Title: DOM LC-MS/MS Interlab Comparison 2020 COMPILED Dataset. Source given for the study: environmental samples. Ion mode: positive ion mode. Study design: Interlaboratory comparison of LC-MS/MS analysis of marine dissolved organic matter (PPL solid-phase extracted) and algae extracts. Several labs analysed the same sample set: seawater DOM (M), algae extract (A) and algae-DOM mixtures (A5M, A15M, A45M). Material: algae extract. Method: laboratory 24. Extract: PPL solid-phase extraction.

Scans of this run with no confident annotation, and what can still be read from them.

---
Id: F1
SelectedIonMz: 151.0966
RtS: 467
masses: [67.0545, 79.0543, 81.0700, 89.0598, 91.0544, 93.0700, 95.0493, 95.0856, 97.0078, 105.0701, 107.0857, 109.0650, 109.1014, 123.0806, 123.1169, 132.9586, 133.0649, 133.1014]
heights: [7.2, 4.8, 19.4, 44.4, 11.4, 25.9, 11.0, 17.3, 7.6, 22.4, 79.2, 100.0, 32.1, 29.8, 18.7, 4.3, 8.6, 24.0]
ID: Ion C6H15O4+, likely [M+H]+ of C6H14O4; structure open. Much of the strong signal is not assigned to this ion.

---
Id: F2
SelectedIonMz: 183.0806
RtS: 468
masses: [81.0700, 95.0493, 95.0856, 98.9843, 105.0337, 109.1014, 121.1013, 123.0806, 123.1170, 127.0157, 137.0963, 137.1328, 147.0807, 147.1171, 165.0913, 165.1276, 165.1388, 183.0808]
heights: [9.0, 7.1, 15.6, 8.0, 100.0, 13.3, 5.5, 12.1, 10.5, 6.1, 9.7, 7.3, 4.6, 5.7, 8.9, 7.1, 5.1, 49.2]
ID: [M+H]+ of C13H10O; a weak lead is Benzophenone, O=C(c1ccccc1)c1ccccc1 or something close to it. Estimated probability 0.50.
Annotated peaks: 95.0493: C6H7O+ (loss of C7H4); 105.0337: C7H5O+ (loss of C6H6); 183.0808: C13H11O+ (precursor)
Possible structures for C13H10O [M+H]+ (probability): Benzophenone, O=C(c1ccccc1)c1ccccc1, p=36%; none of these, p=64%

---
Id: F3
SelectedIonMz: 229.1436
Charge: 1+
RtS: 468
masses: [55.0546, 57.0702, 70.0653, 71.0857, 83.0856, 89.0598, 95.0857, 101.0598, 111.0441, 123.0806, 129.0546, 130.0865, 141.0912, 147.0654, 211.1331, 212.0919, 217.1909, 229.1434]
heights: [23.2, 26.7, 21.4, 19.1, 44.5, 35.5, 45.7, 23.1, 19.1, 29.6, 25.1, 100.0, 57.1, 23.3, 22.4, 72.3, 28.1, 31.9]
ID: Mass differences fit H2O to 211.1331, C6H10O4 to 83.0856. Small ions: 147.0654 C6H11O4+, 141.0912 C8H13O2+, 129.0546 C6H9O3+, 123.0806 C8H11O+, 111.0441 C6H7O2+, 101.0598 C5H9O2+, 95.0857 C7H11+, 89.0598 C4H9O2+, 83.0856 C6H11+, 71.0857 C5H11+, 70.0653 C4H8N+, 57.0702 C4H9+, 55.0546 C4H7+.

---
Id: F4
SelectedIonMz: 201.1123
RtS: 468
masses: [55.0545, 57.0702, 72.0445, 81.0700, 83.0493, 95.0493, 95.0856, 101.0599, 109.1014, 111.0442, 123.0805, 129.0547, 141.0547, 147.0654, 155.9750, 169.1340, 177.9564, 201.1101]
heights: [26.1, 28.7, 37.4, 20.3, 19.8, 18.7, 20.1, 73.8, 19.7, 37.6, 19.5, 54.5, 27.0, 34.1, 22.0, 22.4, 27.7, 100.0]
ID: Possibly a dimer of the ion at 101.0599. Mass differences fit C6H10O4 to 55.0545. Small ions: 147.0654 C6H11O4+, 141.0547 C7H9O3+, 129.0547 C6H9O3+, 123.0805 C8H11O+, 111.0442 C6H7O2+, 109.1014 C8H13+, 101.0599 C5H9O2+, 95.0856 C7H11+, 95.0493 C6H7O+, 83.0493 C5H7O+, 81.0700 C6H9+, 57.0702 C4H9+, 55.0545 C4H7+.

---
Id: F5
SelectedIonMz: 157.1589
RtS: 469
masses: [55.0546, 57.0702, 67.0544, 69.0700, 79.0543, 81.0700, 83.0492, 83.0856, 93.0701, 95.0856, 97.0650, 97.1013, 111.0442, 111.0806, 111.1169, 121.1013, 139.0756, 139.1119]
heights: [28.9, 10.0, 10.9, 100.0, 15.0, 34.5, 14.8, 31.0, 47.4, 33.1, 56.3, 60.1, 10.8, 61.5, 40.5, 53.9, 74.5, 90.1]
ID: Ion C10H21O+, likely [M+H]+ of C10H20O; structure open.

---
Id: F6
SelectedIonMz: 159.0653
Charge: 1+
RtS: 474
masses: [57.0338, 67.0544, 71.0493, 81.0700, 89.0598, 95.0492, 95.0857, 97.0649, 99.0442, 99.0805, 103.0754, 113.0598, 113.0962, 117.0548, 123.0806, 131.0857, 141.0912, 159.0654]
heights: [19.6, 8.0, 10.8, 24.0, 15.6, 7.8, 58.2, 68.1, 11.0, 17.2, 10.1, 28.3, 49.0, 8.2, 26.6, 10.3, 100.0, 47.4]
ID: Ion C7H11O4+, likely [M+H]+ of C7H10O4; structure open.

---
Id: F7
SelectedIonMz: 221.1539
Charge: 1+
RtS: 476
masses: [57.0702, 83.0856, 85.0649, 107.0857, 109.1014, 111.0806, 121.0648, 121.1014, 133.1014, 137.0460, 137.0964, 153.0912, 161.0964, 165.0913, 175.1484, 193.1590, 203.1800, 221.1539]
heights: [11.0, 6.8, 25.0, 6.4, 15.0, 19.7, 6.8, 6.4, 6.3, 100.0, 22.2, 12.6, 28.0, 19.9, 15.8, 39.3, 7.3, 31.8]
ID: Ion C14H21O2+, likely [M+H]+ of C14H20O2; structure open. Estimated probability 0.76.
Annotated peaks: 57.0702: C4H9+ (loss of C10H12O2); 83.0856: C6H11+ (loss of C8H10O2); 85.0649: C5H9O+ (loss of C9H12O); 107.0857: C8H11+ (loss of C6H10O2); 109.1014: C8H13+ (loss of C6H8O2); 111.0806: C7H11O+ (loss of C7H10O); 121.0648: C8H9O+ (loss of C6H12O); 133.1014: C10H13+ (loss of C4H8O2); 137.0964: C9H13O+ (loss of C5H8O); 153.0912: C9H13O2+ (loss of C5H8); 161.0964: C11H13O+ (loss of C3H8O); 165.0913: C10H13O2+ (loss of C4H8); 175.1484: C13H19+ (loss of CH2O2); 193.1590: C13H21O+ (loss of CO); 221.1539: C14H21O2+ (precursor)
Possible structures for C14H20O2 [M+H]+ (probability): 2,6-Di-tert-butyl-1,4-benzoquinone, CC(C)(C)C1=CC(=O)C=C(C(C)(C)C)C1=O, p=15%; 3,5-Di-tert-butyl-o-benzoquinone, CC(C)(C)C1=CC(=O)C(=O)C(C(C)(C)C)=C1, p=7%; CC(C)(C)C1=CC(=O)C(C(C)(C)C)=CC1=O, p=5%; none of these, p=73%

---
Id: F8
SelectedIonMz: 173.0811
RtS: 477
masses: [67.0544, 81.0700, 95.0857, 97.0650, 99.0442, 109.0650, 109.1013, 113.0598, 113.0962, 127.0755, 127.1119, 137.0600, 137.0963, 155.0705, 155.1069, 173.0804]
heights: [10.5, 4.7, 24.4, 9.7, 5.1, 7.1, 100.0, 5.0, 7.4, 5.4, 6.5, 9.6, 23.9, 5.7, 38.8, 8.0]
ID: Ion C8H13O4+, likely [M+H]+ of C8H12O4; structure open.

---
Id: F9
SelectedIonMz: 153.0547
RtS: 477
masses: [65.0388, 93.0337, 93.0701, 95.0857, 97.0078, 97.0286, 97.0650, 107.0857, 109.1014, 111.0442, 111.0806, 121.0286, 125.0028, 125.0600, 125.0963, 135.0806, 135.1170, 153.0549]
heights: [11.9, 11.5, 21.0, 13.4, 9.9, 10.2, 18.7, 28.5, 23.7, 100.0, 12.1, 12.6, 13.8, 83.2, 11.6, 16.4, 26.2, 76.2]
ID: Ion C8H9O3+, likely [M+H]+ of C8H8O3; structure open. Estimated probability 0.75.
Annotated peaks: 65.0388: C5H5+ (loss of C3H4O3); 93.0337: C6H5O+ (loss of C2H4O2); 97.0286: C5H5O2+ (loss of C3H4O); 97.0650: C6H9O+ (loss of C2O2); 111.0442: C6H7O2+ (loss of C2H2O); 121.0286: C7H5O2+ (loss of CH4O); 125.0600: C7H9O2+ (loss of CO); 153.0549: C8H9O3+ (precursor)

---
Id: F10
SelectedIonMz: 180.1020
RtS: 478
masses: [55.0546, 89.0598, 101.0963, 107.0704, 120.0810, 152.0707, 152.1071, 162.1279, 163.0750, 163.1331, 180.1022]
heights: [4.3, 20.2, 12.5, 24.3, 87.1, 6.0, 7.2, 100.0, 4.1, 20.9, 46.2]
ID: Ion formula C10H14NO2+; adduct and structure open. This scan alone may not settle the call.

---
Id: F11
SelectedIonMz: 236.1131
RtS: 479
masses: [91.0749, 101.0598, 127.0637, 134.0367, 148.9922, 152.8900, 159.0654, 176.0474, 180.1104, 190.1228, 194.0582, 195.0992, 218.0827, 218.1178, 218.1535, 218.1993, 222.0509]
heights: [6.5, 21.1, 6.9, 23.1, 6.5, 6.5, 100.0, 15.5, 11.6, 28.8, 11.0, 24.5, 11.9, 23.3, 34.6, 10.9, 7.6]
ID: Tentative composition C9H18NO6+.

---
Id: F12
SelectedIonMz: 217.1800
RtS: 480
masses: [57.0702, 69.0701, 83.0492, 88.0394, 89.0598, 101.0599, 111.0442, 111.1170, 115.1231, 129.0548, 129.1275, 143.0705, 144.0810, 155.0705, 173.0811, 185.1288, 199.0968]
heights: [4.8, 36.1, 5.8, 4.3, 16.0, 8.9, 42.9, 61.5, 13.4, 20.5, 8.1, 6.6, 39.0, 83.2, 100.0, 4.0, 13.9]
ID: Ion C12H25O3+, likely [M+H]+ of C12H24O3; structure open.

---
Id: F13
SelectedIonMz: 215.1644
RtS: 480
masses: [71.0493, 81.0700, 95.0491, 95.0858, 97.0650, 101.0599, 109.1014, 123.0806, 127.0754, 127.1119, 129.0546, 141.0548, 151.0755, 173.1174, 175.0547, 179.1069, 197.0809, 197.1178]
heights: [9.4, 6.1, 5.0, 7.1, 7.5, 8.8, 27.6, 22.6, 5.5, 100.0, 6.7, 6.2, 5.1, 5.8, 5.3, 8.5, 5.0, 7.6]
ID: Ion C12H23O3+, likely [M+H]+ of C12H22O3; structure open. Estimated probability 0.90.
Annotated peaks: 71.0493: C4H7O+ (loss of C8H16O2); 81.0700: C6H9+ (loss of C6H14O3); 95.0491: C6H7O+ (loss of C6H16O2); 95.0858: C7H11+ (loss of C5H12O3); 97.0650: C6H9O+ (loss of C6H14O2); 101.0599: C5H9O2+ (loss of C7H14O); 109.1014: C8H13+ (loss of C4H10O3); 127.0754: C7H11O2+ (loss of C5H12O); 127.1119: C8H15O+ (loss of C4H8O2); 129.0546: C6H9O3+ (loss of C6H14); 173.1174: C9H17O3+ (loss of C3H6)

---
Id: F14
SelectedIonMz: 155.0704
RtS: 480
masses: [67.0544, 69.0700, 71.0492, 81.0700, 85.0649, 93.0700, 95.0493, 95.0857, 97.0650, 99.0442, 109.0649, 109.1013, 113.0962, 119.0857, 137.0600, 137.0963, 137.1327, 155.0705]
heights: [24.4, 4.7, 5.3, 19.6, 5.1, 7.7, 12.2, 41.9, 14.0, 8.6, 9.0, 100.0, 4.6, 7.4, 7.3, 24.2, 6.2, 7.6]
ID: Ion formula C8H11O3+; adduct and structure open.

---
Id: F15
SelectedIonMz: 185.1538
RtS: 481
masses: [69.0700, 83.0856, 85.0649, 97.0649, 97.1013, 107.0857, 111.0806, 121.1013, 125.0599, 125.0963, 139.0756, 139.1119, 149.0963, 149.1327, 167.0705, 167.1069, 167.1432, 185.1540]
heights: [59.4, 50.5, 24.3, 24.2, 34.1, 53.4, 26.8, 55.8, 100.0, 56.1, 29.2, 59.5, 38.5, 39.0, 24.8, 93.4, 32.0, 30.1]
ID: Ion formula C11H21O2+; adduct and structure open. Estimated probability 1.00.
Annotated peaks: 69.0700: C5H9+ (loss of C6H12O2); 83.0856: C6H11+ (loss of C5H10O2); 85.0649: C5H9O+ (loss of C6H12O); 97.0649: C6H9O+ (loss of C5H12O); 97.1013: C7H13+ (loss of C4H8O2); 107.0857: C8H11+ (loss of C3H10O2); 111.0806: C7H11O+ (loss of C4H10O); 125.0963: C8H13O+ (loss of C3H8O); 139.1119: C9H15O+ (loss of C2H6O); 149.1327: C11H17+ (loss of 2 H2O); 167.1432: C11H19O+ (loss of H2O); 185.1540: C11H21O2+ (precursor)

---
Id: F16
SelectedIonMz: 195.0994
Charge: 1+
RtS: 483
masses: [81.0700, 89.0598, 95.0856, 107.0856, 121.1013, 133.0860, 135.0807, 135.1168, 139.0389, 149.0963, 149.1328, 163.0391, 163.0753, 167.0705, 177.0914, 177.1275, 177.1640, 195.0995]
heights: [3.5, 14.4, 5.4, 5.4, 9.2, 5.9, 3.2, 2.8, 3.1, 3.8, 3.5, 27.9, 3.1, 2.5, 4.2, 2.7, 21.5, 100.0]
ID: Ion formula C9H16NaO3+; adduct and structure open. Another ion of the same compound would help confirm this.

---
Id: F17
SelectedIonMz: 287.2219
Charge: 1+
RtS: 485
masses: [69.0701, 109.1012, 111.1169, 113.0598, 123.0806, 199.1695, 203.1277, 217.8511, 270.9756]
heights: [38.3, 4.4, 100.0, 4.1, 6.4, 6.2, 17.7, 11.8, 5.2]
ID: Likely 2,2,4-Trimethyl-1,3-pentadienol diisobutyrate, CC(C)C(=O)OCC(C)(C)C(OC(=O)C(C)C)C(C)C or a close isomer (C16H30O4, [M+H]+). Class: Carboxylic acids and derivatives. Estimated probability 0.70.
Annotated peaks: 69.0701: C5H9+; 109.1012: C8H13+ (loss of C8H18O4); 111.1169: C8H15+ (loss of C8H16O4); 113.0598: C6H9O2+ (loss of C10H22O2); 123.0806: C8H11O+ (loss of C8H20O3); 199.1695: C12H23O2+ (loss of C4H8O2); 203.1277: C10H19O4+ (loss of C6H12)
Possible structures for C16H30O4 [M+H]+ (probability): 2,2,4-Trimethyl-1,3-pentadienol diisobutyrate, CC(C)C(=O)OCC(C)(C)C(OC(=O)C(C)C)C(C)C, p=44%; none of these, p=56%

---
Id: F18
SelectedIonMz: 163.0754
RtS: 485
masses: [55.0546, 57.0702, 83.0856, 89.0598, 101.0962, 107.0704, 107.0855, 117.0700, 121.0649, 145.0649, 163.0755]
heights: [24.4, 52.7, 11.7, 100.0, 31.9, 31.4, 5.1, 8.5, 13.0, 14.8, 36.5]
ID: Ion formula C10H11O2+; adduct and structure open.

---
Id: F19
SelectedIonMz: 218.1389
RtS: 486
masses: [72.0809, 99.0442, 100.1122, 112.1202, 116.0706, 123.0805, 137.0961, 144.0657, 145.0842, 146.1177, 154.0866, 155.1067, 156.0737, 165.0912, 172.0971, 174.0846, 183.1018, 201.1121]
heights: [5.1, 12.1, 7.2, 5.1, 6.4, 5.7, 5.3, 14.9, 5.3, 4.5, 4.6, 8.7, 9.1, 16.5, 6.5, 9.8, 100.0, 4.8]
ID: Ion C10H20NO4+, likely [M+NH4]+ of C10H16O4; structure open. Estimated probability 0.84.
Annotated peaks: 99.0442: C5H7O2+ (loss of C5H13NO2); 123.0805: C8H11O+ (loss of C2H9NO3); 137.0961: C9H13O+ (loss of CH7NO3); 154.0866: C8H12NO2+ (loss of C2H8O2); 155.1067: C9H15O2+ (loss of CH5NO2); 165.0912: C10H13O2+ (loss of 2 H2O + NH3); 172.0971: C8H14NO3+ (loss of C2H6O); 183.1018: C10H15O3+ (loss of H2O + NH3); 201.1121: C10H17O4+ (loss of NH3)

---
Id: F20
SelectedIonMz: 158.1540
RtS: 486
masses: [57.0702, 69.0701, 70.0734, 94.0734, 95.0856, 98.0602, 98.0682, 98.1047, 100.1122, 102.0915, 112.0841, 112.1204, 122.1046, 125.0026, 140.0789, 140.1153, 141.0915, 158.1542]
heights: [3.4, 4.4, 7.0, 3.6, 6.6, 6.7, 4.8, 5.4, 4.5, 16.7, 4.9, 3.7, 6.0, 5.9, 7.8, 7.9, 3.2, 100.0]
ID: Ion C9H20NO+, likely [M+H]+ of C9H19NO; structure open.

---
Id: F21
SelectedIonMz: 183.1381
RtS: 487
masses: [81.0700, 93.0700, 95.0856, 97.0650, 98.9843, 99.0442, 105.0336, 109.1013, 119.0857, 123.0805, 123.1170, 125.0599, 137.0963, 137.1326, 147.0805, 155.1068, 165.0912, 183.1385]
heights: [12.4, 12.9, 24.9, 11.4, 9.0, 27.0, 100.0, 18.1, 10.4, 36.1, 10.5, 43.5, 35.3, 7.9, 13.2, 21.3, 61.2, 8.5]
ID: Ion C11H19O2+, likely [M+H]+ of C11H18O2; structure open. Estimated probability 0.73.
Annotated peaks: 81.0700: C6H9+ (loss of C5H10O2); 93.0700: C7H9+ (loss of C4H10O2); 95.0856: C7H11+ (loss of C4H8O2); 97.0650: C6H9O+ (loss of C5H10O); 99.0442: C5H7O2+ (loss of C6H12); 109.1013: C8H13+ (loss of C3H6O2); 119.0857: C9H11+ (loss of C2H8O2); 123.0805: C8H11O+ (loss of C3H8O); 123.1170: C9H15+ (loss of C2H4O2); 125.0599: C7H9O2+ (loss of C4H10); 137.0963: C9H13O+ (loss of C2H6O); 137.1326: C10H17+ (loss of CH2O2); 155.1068: C9H15O2+ (loss of C2H4); 183.1385: C11H19O2+ (precursor)
Possible structures for C11H18O2 [M+H]+ (probability): geranyl formate, CC(C)=CCCC(C)=CCOC=O, p=7%; 6-(3-hexenyl)tetrahydro-2H-pyran-2-one, CCC=CCCC1CCCC(=O)O1, p=7%; none of these, p=86%

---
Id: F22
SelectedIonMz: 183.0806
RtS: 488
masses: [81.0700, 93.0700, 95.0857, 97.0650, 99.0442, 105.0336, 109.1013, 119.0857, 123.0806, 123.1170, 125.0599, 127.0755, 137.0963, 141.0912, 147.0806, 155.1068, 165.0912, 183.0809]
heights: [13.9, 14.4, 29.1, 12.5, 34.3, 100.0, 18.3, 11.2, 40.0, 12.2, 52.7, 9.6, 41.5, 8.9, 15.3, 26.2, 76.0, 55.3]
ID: [M+H]+ of C13H10O; a weak lead is Benzophenone, O=C(c1ccccc1)c1ccccc1 or something close to it.

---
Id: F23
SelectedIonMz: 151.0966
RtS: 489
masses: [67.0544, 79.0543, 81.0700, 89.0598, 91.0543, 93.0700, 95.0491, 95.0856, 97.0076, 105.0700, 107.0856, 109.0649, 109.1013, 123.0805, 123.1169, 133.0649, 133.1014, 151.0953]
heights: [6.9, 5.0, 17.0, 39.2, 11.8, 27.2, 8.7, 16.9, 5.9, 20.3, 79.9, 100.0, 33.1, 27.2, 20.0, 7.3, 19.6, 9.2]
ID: Ion C6H15O4+, likely [M+H]+ of C6H14O4; structure open. Much of the strong signal is not assigned to this ion.

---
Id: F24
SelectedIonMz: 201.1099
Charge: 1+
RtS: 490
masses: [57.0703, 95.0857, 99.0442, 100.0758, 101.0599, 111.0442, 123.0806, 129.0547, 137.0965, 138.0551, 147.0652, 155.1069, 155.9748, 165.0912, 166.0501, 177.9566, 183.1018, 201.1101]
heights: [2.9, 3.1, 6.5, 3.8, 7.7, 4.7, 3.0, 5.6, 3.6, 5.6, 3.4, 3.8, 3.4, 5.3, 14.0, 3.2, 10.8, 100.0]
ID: Ion formula C8H18NaO4+; adduct and structure open. Another ion of the same compound would help confirm this.

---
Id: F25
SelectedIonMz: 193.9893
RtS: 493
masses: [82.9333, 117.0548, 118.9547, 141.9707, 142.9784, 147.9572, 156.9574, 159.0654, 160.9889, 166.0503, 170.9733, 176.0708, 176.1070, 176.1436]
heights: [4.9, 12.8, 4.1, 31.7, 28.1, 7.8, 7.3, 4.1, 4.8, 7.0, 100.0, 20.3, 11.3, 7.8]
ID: Reads as inorganic or metal-containing ion. This scan alone may not settle the call. Estimated probability 0.78.
